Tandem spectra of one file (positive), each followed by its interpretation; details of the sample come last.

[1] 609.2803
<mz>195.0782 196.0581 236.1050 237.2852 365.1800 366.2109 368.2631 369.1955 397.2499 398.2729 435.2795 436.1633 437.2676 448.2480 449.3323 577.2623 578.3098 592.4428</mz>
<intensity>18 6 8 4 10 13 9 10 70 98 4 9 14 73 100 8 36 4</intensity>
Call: Best ion formula, uncertain: C33H41N2O9+. This scan alone may not settle the call. Estimated probability 0.88. Elutes at 14.1 min. CE 35.
Peak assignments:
  448.2480: C28H34NO4+
  369.1955: C25H25N2O+
  366.2109: C16H32NO8+
  365.1800: C16H29O9+
  195.0782: C9H11N2O3+

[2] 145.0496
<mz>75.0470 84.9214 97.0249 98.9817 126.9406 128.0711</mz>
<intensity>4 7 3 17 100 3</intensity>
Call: Best ion formula, uncertain: C6H9O4+. This scan alone may not settle the call. Much of the strong signal is not assigned to this ion. Elutes at 12.3 min. CE 35.

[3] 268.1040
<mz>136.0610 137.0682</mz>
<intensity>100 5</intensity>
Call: Tentatively Adenosine, Nc1ncnc2c1ncn2C1OC(CO)C(O)C1O or a related isomer (C10H13N5O4, [M+H]+). Estimated probability 0.62. Elutes at 12.4 min. CE 35.
Chance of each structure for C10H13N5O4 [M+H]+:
  44% Adenosine, Nc1ncnc2c1ncn2C1OC(CO)C(O)C1O
  56% none of these

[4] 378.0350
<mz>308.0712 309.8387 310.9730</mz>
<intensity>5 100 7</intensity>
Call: Likely inorganic or metal-containing ion. This scan alone may not settle the call. Estimated probability 0.78. Elutes at 13.5 min. CE 35.

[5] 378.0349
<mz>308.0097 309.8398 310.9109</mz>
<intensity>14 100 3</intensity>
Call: Likely inorganic or metal-containing ion. This scan alone may not settle the call. Estimated probability 0.78. Elutes at 13.8 min. CE 35.

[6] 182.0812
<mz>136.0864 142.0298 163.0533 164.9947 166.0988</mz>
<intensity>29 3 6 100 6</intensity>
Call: Best ion formula, uncertain: C9H12NO3+. This scan alone may not settle the call. Much of the strong signal is not assigned to this ion. Elutes at 12.1 min. CE 35.

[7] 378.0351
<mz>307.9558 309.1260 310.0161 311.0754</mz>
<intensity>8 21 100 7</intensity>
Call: Likely inorganic or metal-containing ion. This scan alone may not settle the call. Estimated probability 0.78. Elutes at 13.4 min. CE 35.

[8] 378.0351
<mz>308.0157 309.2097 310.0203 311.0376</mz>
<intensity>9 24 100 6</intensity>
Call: Likely inorganic or metal-containing ion. This scan alone may not settle the call. Estimated probability 0.78. Elutes at 14.2 min. CE 35.

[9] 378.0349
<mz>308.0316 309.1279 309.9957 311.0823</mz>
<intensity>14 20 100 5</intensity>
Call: Likely inorganic or metal-containing ion. This scan alone may not settle the call. Estimated probability 0.78. Elutes at 12.0 min. CE 35.

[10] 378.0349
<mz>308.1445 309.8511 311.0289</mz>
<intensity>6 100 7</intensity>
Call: Likely inorganic or metal-containing ion. This scan alone may not settle the call. Estimated probability 0.78. Elutes at 14.2 min. CE 35.

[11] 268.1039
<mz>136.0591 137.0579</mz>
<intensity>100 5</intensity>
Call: [M+H]+ of C10H13N5O4, probably Adenosine, Nc1ncnc2c1ncn2C1OC(CO)C(O)C1O. Estimated probability 0.75. Elutes at 12.4 min. CE 35.
Chance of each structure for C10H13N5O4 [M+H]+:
  75% Adenosine, Nc1ncnc2c1ncn2C1OC(CO)C(O)C1O
  25% none of these

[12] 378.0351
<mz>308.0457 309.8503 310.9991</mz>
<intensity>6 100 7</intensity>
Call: Likely inorganic or metal-containing ion. Estimated probability 0.80. Elutes at 14.6 min. CE 35.

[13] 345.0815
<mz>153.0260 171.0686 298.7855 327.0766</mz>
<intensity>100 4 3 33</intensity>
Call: The ion is C14H17O10+. This scan alone may not settle the call. Much of the strong signal is not assigned to this ion. Elutes at 14.2 min. CE 35.

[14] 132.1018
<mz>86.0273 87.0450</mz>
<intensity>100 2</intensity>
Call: Best ion formula, uncertain: C6H14NO2+. Much of the strong signal is not assigned to this ion. Elutes at 12.2 min. CE 35.

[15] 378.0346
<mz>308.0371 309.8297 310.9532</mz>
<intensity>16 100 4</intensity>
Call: Likely inorganic or metal-containing ion. This scan alone may not settle the call. Estimated probability 0.78. Elutes at 13.5 min. CE 35.

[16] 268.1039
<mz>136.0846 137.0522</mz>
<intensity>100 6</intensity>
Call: The ion is C10H14N5O4+. This scan alone may not settle the call. Elutes at 12.4 min. CE 35.

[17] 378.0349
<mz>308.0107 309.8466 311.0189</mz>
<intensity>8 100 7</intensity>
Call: Likely inorganic or metal-containing ion. This scan alone may not settle the call. Estimated probability 0.78. Elutes at 14.3 min. CE 35.

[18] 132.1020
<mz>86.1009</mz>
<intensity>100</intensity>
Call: The ion is C6H14NO2+. Much of the strong signal is not assigned to this ion. Elutes at 12.2 min. CE 35.

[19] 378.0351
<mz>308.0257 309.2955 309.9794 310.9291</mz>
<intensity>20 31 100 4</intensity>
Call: Likely inorganic or metal-containing ion. This scan alone may not settle the call. Estimated probability 0.78. Elutes at 12.8 min. CE 35.

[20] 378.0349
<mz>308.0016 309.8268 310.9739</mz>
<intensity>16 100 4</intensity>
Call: Likely inorganic or metal-containing ion. This scan alone may not settle the call. Estimated probability 0.78. Elutes at 14.6 min. CE 35.

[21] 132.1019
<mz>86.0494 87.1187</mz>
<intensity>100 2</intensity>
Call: The ion is C6H14NO2+. This scan alone may not settle the call. Much of the strong signal is not assigned to this ion. Elutes at 12.2 min. CE 35.

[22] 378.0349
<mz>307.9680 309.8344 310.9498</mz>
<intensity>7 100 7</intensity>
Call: Likely inorganic or metal-containing ion. This scan alone may not settle the call. Estimated probability 0.78. Elutes at 14.4 min. CE 35.

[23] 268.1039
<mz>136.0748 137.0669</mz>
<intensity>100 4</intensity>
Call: [M+H]+ of C10H13N5O4, probably Adenosine, Nc1ncnc2c1ncn2C1OC(CO)C(O)C1O. This scan alone may not settle the call. Estimated probability 0.70. Elutes at 12.3 min. CE 35.
Chance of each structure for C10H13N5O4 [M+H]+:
  70% Adenosine, Nc1ncnc2c1ncn2C1OC(CO)C(O)C1O
  30% none of these
Peak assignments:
  136.0748: C8H10NO+

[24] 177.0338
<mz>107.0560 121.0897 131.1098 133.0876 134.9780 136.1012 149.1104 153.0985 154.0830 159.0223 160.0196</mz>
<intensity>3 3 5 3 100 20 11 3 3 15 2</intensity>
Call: Likely inorganic or metal-containing ion. This scan alone may not settle the call. Estimated probability 0.78. Elutes at 14.0 min. CE 35.

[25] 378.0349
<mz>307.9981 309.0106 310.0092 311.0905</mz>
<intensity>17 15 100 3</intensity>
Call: Likely inorganic or metal-containing ion. This scan alone may not settle the call. Estimated probability 0.78. Elutes at 14.6 min. CE 35.

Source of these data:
Listed for the study as a whole: Jatropha curcas, blank sample
Acquired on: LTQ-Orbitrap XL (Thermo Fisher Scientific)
Sample: organism: Jatropha curcas; isolate: KDRI2022_SE15_JC0003; tissue: fruit
Dataset: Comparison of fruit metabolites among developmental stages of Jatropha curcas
